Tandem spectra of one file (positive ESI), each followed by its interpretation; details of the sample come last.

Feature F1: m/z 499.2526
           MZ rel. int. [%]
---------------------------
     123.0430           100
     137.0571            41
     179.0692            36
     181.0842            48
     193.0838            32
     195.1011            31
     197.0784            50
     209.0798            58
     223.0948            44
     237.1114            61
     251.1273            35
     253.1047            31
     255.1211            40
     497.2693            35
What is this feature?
No confident formula. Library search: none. Elutes at 10.1 min.

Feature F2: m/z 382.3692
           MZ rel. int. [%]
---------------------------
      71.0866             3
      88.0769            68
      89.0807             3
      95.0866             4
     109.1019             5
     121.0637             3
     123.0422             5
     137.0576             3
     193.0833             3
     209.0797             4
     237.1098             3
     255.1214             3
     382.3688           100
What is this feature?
Best ion formula, uncertain: C24H48NO2+. A better scan would help confirm this. Estimated probability 0.68. Elutes at 10.1 min.
Peak assignments: 382.3688: C24H48NO2+ (precursor) | 109.1019: C8H13+ | 95.0866: C7H11+ | 88.0769: C4H10NO+ | 71.0866: C5H11+

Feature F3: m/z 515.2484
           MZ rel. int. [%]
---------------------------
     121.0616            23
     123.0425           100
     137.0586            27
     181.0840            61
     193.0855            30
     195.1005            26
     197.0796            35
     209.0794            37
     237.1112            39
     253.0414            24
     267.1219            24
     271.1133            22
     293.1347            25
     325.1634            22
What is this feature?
No confident formula. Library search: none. Elutes at 10.2 min.

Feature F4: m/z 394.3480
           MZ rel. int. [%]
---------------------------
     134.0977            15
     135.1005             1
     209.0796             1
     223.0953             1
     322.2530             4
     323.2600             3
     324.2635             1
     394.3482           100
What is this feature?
[M+H]+ of C28H43N; best candidate, uncertain: DODPA, CC(C)(C)CC(C)(C)c1ccc(Nc2ccc(C(C)(C)CC(C)(C)C)cc2)cc1. Class: Benzene and substituted derivatives. A better scan would help confirm this. Estimated probability 0.52. Elutes at 10.3 min.
Structure candidates for C28H43N [M+H]+, most likely first: DODPA, CC(C)(C)CC(C)(C)c1ccc(Nc2ccc(C(C)(C)CC(C)(C)C)cc2)cc1: 0.52 | CCC(C)(C)C(C)(C)c1ccc(Nc2ccc(C(C)(C)C(C)(C)CC)cc2)cc1: 0.04 | CCCCCC(C)(C)c1ccc(Nc2ccc(C(C)(C)CCCCC)cc2)cc1: 0.03 | none of these: 0.41
Peak assignments: 394.3482: C28H44N+ (precursor) | 134.0977: C9H12N+

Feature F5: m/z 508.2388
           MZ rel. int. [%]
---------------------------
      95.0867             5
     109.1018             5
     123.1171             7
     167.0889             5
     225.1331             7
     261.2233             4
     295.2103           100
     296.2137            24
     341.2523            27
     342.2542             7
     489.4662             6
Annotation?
By mass alone: 123.1171 C9H15+, 109.1018 C8H13+, 95.0867 C7H11+. No confident formula. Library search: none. Elutes at 10.4 min.

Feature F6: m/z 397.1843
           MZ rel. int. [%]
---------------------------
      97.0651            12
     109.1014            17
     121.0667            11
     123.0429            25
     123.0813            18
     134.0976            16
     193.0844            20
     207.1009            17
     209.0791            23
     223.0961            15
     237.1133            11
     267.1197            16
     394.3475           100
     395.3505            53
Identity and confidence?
Best ion formula, uncertain: C18H30NaO8+. A better scan would help confirm this. Elutes at 10.4 min.

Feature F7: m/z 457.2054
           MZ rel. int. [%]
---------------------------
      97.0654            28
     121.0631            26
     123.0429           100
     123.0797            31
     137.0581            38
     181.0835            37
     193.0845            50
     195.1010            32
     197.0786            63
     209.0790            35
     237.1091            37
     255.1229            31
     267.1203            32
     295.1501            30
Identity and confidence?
Likely formula C20H34O10 ([M+Na]+, ion C20H34NaO10+). Estimated probability 0.81. Elutes at 10.4 min.
Peak assignments: 255.1229: C11H20NaO5+ | 195.1010: C9H16NaO3+ | 193.0845: C9H14NaO3+ | 121.0631: C6H10NaO+ | 97.0654: C6H9O+

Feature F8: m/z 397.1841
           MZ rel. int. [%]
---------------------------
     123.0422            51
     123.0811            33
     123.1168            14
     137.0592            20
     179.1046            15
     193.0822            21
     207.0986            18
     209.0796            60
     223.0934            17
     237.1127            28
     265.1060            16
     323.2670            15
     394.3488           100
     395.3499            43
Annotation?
Likely formula C18H30O8 ([M+Na]+, ion C18H30NaO8+). A better scan would help confirm this. Estimated probability 0.82. Elutes at 10.4 min.
Peak assignments: 265.1060: C12H18NaO5+ loss of C6H12O3 | 179.1046: C9H16NaO2+ | 123.1168: C9H15+

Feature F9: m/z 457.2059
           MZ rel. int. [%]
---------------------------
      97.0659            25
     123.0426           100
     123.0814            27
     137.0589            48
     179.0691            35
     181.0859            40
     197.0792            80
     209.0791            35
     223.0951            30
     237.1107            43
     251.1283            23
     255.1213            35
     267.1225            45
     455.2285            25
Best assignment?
Likely formula C20H34O10 ([M+Na]+, ion C20H34NaO10+). A better scan would help confirm this. Estimated probability 0.80. Elutes at 10.4 min.
Peak assignments: 267.1225: C12H20NaO5+ loss of C8H14O5 | 255.1213: C11H20NaO5+ | 223.0951: C10H16NaO4+ | 197.0792: C8H14NaO4+ | 181.0859: C8H14NaO3+ | 179.0691: C8H12NaO3+ | 97.0659: C6H9O+

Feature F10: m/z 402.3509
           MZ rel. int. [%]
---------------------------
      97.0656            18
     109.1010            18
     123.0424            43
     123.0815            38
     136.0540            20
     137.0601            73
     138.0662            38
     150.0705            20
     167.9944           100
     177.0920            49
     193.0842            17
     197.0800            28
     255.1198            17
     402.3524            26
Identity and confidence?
No confident formula. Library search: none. Elutes at 10.5 min.

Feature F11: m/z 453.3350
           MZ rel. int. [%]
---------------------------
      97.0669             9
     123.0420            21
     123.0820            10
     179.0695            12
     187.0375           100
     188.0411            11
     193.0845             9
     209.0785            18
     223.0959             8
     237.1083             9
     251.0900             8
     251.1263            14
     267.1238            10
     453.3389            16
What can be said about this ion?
Best ion formula, uncertain: C28H46NaO3+. Estimated probability 0.69. Elutes at 10.6 min.
Peak assignments: 453.3389: C28H46NaO3+ (precursor) | 193.0845: C9H14NaO3+ | 187.0375: C9H8NaO3+ | 179.0695: C8H12NaO3+

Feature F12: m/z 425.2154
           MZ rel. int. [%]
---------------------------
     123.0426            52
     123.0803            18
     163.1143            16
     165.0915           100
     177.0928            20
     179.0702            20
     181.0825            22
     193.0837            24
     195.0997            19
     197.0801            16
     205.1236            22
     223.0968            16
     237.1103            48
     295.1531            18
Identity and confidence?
Likely formula C20H34O8 ([M+Na]+, ion C20H34NaO8+). A better scan would help confirm this. Estimated probability 0.82. Elutes at 10.6 min.
Peak assignments: 295.1531: C14H24NaO5+ loss of C6H10O3 | 205.1236: C13H17O2+ | 197.0801: C8H14NaO4+ | 195.0997: C9H16NaO3+ | 179.0702: C8H12NaO3+ | 177.0928: C11H13O2+ | 165.0915: C10H13O2+

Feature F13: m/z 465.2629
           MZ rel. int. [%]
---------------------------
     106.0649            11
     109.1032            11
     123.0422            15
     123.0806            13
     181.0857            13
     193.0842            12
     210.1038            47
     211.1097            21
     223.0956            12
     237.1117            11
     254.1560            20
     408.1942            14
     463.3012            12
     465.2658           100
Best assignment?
No confident formula. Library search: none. Elutes at 10.7 min.

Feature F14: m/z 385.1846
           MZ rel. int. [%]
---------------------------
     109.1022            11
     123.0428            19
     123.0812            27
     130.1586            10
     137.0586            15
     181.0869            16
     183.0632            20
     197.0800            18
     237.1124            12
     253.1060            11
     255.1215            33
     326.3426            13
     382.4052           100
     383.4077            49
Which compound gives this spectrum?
By mass alone: 109.1022 C8H13+. No confident formula. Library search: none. Elutes at 10.8 min.

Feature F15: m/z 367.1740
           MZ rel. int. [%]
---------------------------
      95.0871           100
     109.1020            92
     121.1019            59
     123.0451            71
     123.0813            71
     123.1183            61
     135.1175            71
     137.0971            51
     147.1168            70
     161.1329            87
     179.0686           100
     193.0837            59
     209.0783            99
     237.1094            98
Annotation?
By mass alone: 161.1329 C12H17+, 135.1175 C10H15+, 123.1183 C9H15+, 121.1019 C9H13+, 109.1020 C8H13+, 95.0871 C7H11+. No confident formula. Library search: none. Elutes at 10.9 min.

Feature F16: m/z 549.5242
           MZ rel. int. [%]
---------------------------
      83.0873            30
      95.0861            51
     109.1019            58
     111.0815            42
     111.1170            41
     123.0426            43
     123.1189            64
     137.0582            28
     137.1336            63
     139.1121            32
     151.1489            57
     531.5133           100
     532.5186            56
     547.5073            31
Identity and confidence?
By mass alone: 151.1489 C11H19+, 137.1336 C10H17+, 111.1170 C8H15+, 111.0815 C7H11O+, 109.1019 C8H13+, 95.0861 C7H11+. No confident formula. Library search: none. Elutes at 10.9 min.

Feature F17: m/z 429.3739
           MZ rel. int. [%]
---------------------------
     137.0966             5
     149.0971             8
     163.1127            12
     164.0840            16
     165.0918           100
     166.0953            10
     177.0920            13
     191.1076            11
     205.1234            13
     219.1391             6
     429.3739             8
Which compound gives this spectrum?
Likely formula C29H48O2 ([M+H]+, ion C29H49O2+). Class: Prenol lipids. Estimated probability 0.74. Elutes at 10.9 min.
Structure candidates for C29H48O2 [M+H]+, most likely first: C=C(C)CCCC(C)CCCC(C)CCCC1(C)CCc2c(C)c(O)c(C)c(C)c2O1: 0.30 | C=C(C)C(CCC(C)CCCC(C)C)CCC1(C)CCc2c(C)c(O)c(C)c(C)c2O1: 0.03 | none of these: 0.67
Peak assignments: 429.3739: C29H49O2+ (precursor) | 219.1391: C14H19O2+ | 205.1234: C13H17O2+ | 191.1076: C12H15O2+ | 177.0920: C11H13O2+ | 165.0918: C10H13O2+ | 164.0840: C10H12O2+• | 163.1127: C11H15O+ | 149.0971: C10H13O+ | 137.0966: C9H13O+

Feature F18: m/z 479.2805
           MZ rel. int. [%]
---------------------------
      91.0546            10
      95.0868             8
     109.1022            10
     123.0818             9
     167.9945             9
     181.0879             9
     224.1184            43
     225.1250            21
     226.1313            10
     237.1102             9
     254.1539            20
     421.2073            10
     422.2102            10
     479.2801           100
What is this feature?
By mass alone: 109.1022 C8H13+, 95.0868 C7H11+, 91.0546 C7H7+. No confident formula. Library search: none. Elutes at 11.0 min.

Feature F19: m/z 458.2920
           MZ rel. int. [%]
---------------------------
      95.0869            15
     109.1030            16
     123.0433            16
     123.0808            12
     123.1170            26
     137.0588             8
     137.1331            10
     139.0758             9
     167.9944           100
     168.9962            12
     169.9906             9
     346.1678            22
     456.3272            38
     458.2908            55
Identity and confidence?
By mass alone: 137.1331 C10H17+, 123.1170 C9H15+, 109.1030 C8H13+, 95.0869 C7H11+. No confident formula. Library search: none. Elutes at 11.3 min.

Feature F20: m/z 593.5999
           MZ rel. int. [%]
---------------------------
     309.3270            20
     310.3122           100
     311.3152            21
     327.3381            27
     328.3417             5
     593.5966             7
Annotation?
Likely CCCCCCCCCCCCCCCCCC(=O)NCCNC(=O)CCCCCCCCCCCCCCCCC or a close isomer (C38H76N2O2, [M+H]+). Class: Fatty Acyls. Estimated probability 0.74. Elutes at 11.4 min.
Structure candidates for C38H76N2O2 [M+H]+, most likely first: CCCCCCCCCCCCCCCCCC(=O)NCCNC(=O)CCCCCCCCCCCCCCCCC: 0.74 | none of these: 0.26
Peak assignments: 593.5966: C38H77N2O2+ (precursor) | 327.3381: C20H43N2O+ | 310.3122: C20H40NO+ | 309.3270: C20H41N2+

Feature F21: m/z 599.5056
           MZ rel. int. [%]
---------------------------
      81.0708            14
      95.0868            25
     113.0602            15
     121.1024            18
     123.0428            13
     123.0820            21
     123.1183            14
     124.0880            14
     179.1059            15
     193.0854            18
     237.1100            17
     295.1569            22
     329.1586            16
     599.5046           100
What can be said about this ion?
Best ion formula, uncertain: C39H67O4+. A better scan would help confirm this. Elutes at 11.4 min.

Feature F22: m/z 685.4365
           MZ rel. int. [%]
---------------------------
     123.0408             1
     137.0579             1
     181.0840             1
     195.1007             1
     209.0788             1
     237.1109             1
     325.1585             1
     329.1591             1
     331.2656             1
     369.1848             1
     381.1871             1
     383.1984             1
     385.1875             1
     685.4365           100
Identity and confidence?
Best ion formula, uncertain: C42H63NaO4P+. This ion alone may not settle the call. Elutes at 11.5 min.

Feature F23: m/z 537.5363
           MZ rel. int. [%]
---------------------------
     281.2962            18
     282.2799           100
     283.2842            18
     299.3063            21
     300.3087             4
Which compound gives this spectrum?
Tentatively N-[2-(hexadecanoylamino)ethyl]hexadecanamide, CCCCCCCCCCCCCCCC(=O)NCCNC(=O)CCCCCCCCCCCCCCC or a related isomer (C34H68N2O2, [M+H]+). Class: Fatty Acyls. Estimated probability 0.68. Elutes at 11.7 min.
Structure candidates for C34H68N2O2 [M+H]+, most likely first: N-[2-(hexadecanoylamino)ethyl]hexadecanamide, CCCCCCCCCCCCCCCC(=O)NCCNC(=O)CCCCCCCCCCCCCCC: 0.68 | none of these: 0.32
Peak assignments: 299.3063: C18H39N2O+ | 282.2799: C18H36NO+ | 281.2962: C18H37N2+

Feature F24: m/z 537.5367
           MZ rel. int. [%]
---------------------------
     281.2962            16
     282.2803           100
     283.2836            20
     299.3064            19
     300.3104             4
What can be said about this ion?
Tentatively N-[2-(hexadecanoylamino)ethyl]hexadecanamide, CCCCCCCCCCCCCCCC(=O)NCCNC(=O)CCCCCCCCCCCCCCC or a related isomer (C34H68N2O2, [M+H]+). Class: Fatty Acyls. Estimated probability 0.68. Elutes at 11.7 min.
Structure candidates for C34H68N2O2 [M+H]+, most likely first: N-[2-(hexadecanoylamino)ethyl]hexadecanamide, CCCCCCCCCCCCCCCC(=O)NCCNC(=O)CCCCCCCCCCCCCCC: 0.68 | none of these: 0.32
Peak assignments: 299.3064: C18H39N2O+ | 282.2803: C18H36NO+ | 281.2962: C18H37N2+

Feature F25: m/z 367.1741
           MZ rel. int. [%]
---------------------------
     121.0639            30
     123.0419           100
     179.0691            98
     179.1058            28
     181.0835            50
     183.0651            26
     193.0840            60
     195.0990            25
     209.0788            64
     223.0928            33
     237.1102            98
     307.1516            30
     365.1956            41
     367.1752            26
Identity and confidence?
Best ion formula, uncertain: C17H28NaO7+. The call may need more than this one scan. Estimated probability 0.66. Elutes at 12.5 min.
Peak assignments: 367.1752: C17H28NaO7+ (precursor) | 193.0840: C9H14NaO3+ loss of C8H14O4 | 183.0651: C7H12NaO4+ loss of C10H16O3 | 179.1058: C9H16NaO2+ loss of C8H12O5 | 179.0691: C8H12NaO3+ loss of C9H16O4 | 121.0639: C6H10NaO+

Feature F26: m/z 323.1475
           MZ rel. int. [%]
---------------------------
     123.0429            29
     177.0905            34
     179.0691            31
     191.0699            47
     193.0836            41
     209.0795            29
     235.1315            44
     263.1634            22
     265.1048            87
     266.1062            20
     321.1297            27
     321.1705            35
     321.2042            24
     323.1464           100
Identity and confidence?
Mass differences fit C6H10O4 to 177.0905. No confident formula. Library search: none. Elutes at 12.5 min.

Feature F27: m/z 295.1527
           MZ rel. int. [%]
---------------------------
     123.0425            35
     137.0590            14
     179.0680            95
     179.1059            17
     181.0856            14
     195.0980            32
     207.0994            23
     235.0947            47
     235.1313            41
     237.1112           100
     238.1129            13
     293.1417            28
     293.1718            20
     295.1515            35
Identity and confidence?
Best ion formula, uncertain: C14H24NaO5+. Estimated probability 0.80. Elutes at 12.6 min.
Structure candidates for C14H24O5 [M+Na]+, most likely first: 1,2-bis[(4S)-2,2-dimethyl-1,3-dioxolan-4-yl]but-3-en-2-ol, C=CC(O)(CC1COC(C)(C)O1)C1COC(C)(C)O1: 0.16 | none of these: 0.84
Peak assignments: 295.1515: C14H24NaO5+ (precursor) | 235.1313: C12H20NaO3+ loss of C2H4O2 | 235.0947: C11H16NaO4+ loss of C3H8O | 181.0856: C8H14NaO3+ loss of C6H10O2 | 179.1059: C9H16NaO2+ loss of C5H8O3

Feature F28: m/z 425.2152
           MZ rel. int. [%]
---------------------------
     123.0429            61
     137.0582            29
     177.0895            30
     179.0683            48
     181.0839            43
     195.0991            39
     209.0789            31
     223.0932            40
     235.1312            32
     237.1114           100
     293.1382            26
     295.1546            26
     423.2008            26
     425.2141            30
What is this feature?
Likely formula C20H34O8 ([M+Na]+, ion C20H34NaO8+). A better scan would help confirm this. Estimated probability 0.86. Elutes at 12.7 min.
Peak assignments: 425.2141: C20H34NaO8+ (precursor) | 293.1382: C14H22NaO5+ loss of C6H12O3 | 235.1312: C12H20NaO3+ loss of C8H14O5 | 181.0839: C8H14NaO3+ | 179.0683: C8H12NaO3+ | 177.0895: C9H14NaO2+

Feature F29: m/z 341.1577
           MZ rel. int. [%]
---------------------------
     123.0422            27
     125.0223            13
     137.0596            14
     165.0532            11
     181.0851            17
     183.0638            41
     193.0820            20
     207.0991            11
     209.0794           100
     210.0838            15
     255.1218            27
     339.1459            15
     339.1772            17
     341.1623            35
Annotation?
Best ion formula, uncertain: C15H26NaO7+. This ion alone may not settle the call. Estimated probability 0.72. Elutes at 12.7 min.
Peak assignments: 341.1623: C15H26NaO7+ (precursor) | 255.1218: C11H20NaO5+ loss of C4H6O2 | 183.0638: C7H12NaO4+ loss of C8H14O3 | 181.0851: C8H14NaO3+ loss of C7H12O4 | 165.0532: C7H10NaO3+ loss of C8H16O4 | 125.0223: C4H6NaO3+

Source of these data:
Source given for the study: food metagenome
MS platform: maXis
Study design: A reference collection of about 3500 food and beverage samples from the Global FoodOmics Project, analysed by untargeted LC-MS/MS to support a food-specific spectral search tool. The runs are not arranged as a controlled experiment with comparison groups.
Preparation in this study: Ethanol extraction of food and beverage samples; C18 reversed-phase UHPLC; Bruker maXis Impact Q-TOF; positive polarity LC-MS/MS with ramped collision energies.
Extract: ethanol
Material: food and beverage
Method: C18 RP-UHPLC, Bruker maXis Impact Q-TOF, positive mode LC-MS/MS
Data set: Global Foodomics dataset 3500
Accession: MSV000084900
